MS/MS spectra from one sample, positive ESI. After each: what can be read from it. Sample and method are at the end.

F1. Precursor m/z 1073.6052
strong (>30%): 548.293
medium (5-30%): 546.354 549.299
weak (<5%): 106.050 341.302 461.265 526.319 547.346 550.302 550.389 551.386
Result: Best ion formula, uncertain: C48H96N2NaO18P2+. Another ion of the same compound would help confirm this. Some main peaks are unassigned, so the spectrum may be mixed. Retention 449 s.

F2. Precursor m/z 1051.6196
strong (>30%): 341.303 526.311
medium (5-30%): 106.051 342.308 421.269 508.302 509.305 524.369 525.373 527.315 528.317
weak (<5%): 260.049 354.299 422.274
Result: Best ion formula, uncertain: C48H97N2O18P2+. A better scan would help confirm this. Some main peaks are unassigned, so the spectrum may be mixed. Retention 446 s.

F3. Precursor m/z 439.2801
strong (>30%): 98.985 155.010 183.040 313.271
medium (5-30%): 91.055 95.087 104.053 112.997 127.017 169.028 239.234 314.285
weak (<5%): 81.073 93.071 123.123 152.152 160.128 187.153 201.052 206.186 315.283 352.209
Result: [M+H]+ of C21H43O7P; a weak lead is CCCCCCCCCCCCCCCC(=O)OCC(O)COP(=O)(O)OCC or something close to it. Class: Glycerophospholipids. A better scan would help confirm this. Confidence 0.67. Retention 483 s.
Peak assignments: 98.985 = H4O4P+; 155.010 = C3H8O5P+; 201.052 = C5H14O6P+
Candidates for C21H43O7P [M+H]+, with the chance of each: 0.67 CCCCCCCCCCCCCCCC(=O)OCC(O)COP(=O)(O)OCC; 0.33 other

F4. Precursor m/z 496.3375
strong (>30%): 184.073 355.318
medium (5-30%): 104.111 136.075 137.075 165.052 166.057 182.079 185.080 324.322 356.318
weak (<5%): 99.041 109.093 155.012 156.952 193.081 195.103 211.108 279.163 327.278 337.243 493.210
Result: Composition C24H51NO7P+; not identified further. A better scan would help confirm this. Confidence 0.97. Retention 452 s.
Peak assignments: 184.073 = C5H15NO4P+; 185.080 = C9H13O4+; 356.318 = C21H42NO3+

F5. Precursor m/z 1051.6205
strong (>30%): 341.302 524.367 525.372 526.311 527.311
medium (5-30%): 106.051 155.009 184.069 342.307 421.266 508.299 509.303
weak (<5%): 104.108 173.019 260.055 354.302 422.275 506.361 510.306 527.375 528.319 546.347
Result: Best ion formula, uncertain: C48H97N2O18P2+. Some main peaks are unassigned, so the spectrum may be mixed. Retention 445 s.

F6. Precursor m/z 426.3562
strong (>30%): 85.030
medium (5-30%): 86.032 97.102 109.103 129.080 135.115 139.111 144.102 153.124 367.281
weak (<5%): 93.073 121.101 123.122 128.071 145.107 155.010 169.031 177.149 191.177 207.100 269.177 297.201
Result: Composition C25H48NO4+; not identified further. A better scan would help confirm this. Retention 447 s.

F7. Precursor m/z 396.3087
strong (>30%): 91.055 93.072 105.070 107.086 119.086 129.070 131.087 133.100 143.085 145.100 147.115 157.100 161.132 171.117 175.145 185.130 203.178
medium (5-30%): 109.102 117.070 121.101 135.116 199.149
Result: A weak lead: MG 20:4, C23H38O4, [M+NH4]+. Confidence 0.57. Retention 468 s.
Peak assignments: 105.070 = C8H9+; 107.086 = C8H11+; 109.102 = C8H13+; 117.070 = C9H9+; 119.086 = C9H11+; 121.101 = C9H13+; 129.070 = C10H9+; 133.100 = C10H13+; 135.116 = C10H15+; 143.085 = C11H11+; 145.100 = C11H13+; 157.100 = C12H13+; 161.132 = C12H17+; 171.117 = C13H15+; 199.149 = C15H19+

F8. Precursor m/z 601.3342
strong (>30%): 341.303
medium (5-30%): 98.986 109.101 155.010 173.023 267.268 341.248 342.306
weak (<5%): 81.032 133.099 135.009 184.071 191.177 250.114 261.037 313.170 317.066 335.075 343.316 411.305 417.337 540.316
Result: Likely the lipid LPI 18:0 (C27H53O12P, [M+H]+). Confidence 0.76. Retention 456 s.
Peak assignments: 109.101 = C8H13+; 155.010 = C3H8O5P+; 261.037 = C6H14O9P+; 267.268 = C18H35O+; 335.075 = C9H20O11P+; 341.303 = C21H41O3+

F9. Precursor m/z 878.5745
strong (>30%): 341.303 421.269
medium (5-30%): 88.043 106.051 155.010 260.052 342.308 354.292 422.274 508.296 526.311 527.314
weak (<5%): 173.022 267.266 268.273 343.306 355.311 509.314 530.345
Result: Best ion formula, uncertain: C45H85NO13P+. A better scan would help confirm this. Confidence 0.68. Retention 448 s.
Peak assignments: 155.010 = C3H8O5P+; 173.022 = C3H10O6P+; 260.052 = C6H15NO8P+; 341.303 = C21H41O3+; 421.269 = C21H42O6P+; 526.311 = C24H49NO9P+

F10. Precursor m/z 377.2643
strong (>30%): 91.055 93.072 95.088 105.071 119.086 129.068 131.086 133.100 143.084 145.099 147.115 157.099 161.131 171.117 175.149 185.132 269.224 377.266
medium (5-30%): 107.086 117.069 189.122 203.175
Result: Best ion formula, uncertain: C21H38NaO4+. Another ion of the same compound would help confirm this. Confidence 0.87. Retention 472 s.
Peak assignments: 91.055 = C7H7+; 105.071 = C8H9+; 107.086 = C8H11+; 119.086 = C9H11+; 131.086 = C10H11+; 171.117 = C13H15+; 175.149 = C13H19+; 185.132 = C14H17+; 377.266 = C21H38NaO4+ (precursor)

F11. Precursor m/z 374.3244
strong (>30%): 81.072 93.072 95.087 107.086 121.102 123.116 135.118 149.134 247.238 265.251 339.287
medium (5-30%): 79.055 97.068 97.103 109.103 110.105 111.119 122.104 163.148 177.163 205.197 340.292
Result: Likely the lipid MG 18:1 (C21H40O4, [M+NH4]+). Retention 501 s.

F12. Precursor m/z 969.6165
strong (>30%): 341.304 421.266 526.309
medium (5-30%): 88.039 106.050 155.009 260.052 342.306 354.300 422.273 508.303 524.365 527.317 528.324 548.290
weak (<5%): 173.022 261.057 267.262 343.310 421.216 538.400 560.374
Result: Fragments with one fitting formula: 106.050 C3H8NO3+, 88.039 C3H6NO2+. Retention 454 s.

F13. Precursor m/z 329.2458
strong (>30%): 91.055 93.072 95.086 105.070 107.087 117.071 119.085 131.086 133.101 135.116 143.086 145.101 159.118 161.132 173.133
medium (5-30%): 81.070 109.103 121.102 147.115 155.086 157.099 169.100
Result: A weak lead: FA 22:6, C22H32O2, [M+H]+. Confidence 0.56. Retention 494 s.
Peak assignments: 81.070 = C6H9+; 91.055 = C7H7+; 95.086 = C7H11+; 105.070 = C8H9+; 117.071 = C9H9+; 119.085 = C9H11+; 121.102 = C9H13+; 131.086 = C10H11+; 133.101 = C10H13+; 135.116 = C10H15+; 143.086 = C11H11+; 145.101 = C11H13+; 155.086 = C12H11+; 161.132 = C12H17+; 169.100 = C13H13+; 173.133 = C13H17+

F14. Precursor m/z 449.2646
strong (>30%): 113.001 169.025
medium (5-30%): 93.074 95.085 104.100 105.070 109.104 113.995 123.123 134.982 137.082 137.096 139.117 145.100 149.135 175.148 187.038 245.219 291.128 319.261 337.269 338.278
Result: Likely formula C22H41O7P ([M+H]+, ion C22H42O7P+). Class: Glycerophospholipids. Confidence 0.88. Retention 457 s.
Peak assignments: 95.085 = C7H11+; 105.070 = C8H9+; 113.001 = CH6O4P+; 137.082 = C5H13O4+; 137.096 = C9H13O+; 145.100 = C11H13+; 169.025 = C4H10O5P+; 175.148 = C13H19+; 187.038 = C11H7O3+
Candidates for C22H41O7P [M+H]+, with the chance of each: 0.48 CCCCCC=CCC=CCCCCCCCC(=O)OCC(O)COP(=O)(O)OC; 0.05 CCCCCC=CCC=CCCCCCCCC(=O)OC(CO)COP(=O)(O)OC (in silico); 0.47 other

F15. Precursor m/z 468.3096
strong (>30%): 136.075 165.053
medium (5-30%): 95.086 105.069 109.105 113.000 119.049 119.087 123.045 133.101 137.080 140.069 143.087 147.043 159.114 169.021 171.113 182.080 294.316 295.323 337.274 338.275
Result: A weak lead: FA 20:4 amide of tyrosine, C29H41NO4, [M+H]+. Confidence 0.56. Retention 454 s.
Peak assignments: 95.086 = C7H11+; 119.049 = C8H7O+; 123.045 = C7H7O2+; 133.101 = C10H13+; 136.075 = C8H10NO+; 147.043 = C9H7O2+; 182.080 = C9H12NO3+; 337.274 = C21H37O3+

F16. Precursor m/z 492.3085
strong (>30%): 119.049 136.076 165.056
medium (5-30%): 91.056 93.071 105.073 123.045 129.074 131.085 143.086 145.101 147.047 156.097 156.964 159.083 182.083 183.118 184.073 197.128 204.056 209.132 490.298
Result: Likely formula C31H41NO4 ([M+H]+, ion C31H42NO4+). Class: Carboxylic acids and derivatives. Confidence 0.84. Retention 453 s.
Peak assignments: 119.049 = C8H7O+; 123.045 = C7H7O2+; 131.085 = C10H11+; 136.076 = C8H10NO+; 143.086 = C11H11+; 145.101 = C11H13+; 165.056 = C9H9O3+; 184.073 = C9H12O4+•; 204.056 = C15H8O+•; 209.132 = C16H17+

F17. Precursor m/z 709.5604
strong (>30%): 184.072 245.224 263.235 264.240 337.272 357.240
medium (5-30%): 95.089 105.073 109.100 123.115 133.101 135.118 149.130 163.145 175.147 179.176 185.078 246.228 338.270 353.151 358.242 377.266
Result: Fragments with one fitting formula: 133.101 C10H13+. Retention 475 s.

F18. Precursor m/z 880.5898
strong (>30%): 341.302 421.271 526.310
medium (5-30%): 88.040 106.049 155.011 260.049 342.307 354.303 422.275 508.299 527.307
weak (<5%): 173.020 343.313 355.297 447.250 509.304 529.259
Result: Fragments with one fitting formula: 106.049 C3H8NO3+, 88.040 C3H6NO2+. Retention 472 s.

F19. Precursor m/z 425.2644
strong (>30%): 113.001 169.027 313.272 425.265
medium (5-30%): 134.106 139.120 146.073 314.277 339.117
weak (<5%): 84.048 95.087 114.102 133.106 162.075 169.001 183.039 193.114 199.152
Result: Likely formula C20H41O7P ([M+H]+, ion C20H42O7P+). A better scan would help confirm this. Confidence 0.70. Retention 465 s.
Peak assignments: 113.001 = CH6O4P+; 169.027 = C4H10O5P+; 313.272 = C19H37O3+; 425.265 = C20H42O7P+ (precursor)
Candidates for C20H41O7P [M+H]+, with the chance of each: 0.31 CCCCCCCCCCCCCCCC(=O)OCC(O)COP(=O)(O)OC; 0.69 other

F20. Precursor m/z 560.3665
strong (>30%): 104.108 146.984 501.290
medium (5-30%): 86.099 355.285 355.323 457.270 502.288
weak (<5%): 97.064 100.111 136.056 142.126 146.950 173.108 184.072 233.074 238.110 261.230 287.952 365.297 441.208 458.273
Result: Composition C27H56NNaO7P+; not identified further. Class: Glycerophospholipids. Confidence 0.99. Retention 456 s.
Peak assignments: 104.108 = C5H14NO+; 146.984 = C4H4O4P+; 355.285 = C21H39O4+; 457.270 = C22H43NaO6P+; 502.288 = C23H46NNaO7P+ loss of C4H10

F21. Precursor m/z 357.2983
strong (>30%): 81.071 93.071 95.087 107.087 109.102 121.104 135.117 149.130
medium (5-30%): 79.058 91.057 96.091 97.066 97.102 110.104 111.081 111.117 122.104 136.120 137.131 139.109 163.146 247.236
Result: Composition C21H41O4+; not identified further. A better scan would help confirm this. Retention 497 s.

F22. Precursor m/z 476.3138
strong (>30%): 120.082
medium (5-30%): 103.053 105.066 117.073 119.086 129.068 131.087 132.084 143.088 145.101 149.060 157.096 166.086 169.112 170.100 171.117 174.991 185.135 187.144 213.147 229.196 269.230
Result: Composition C31H42NO3+; not identified further. A better scan would help confirm this. Retention 495 s.

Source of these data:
Source: Mus musculus
MS platform: maXis 4G
Preparation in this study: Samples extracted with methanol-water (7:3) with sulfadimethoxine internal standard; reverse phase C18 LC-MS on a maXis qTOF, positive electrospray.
Extract: methanol-water (7:3)
Treatment: glycocholic acid gavage
Material: jejunum
Study: Bile acids gavage experiment
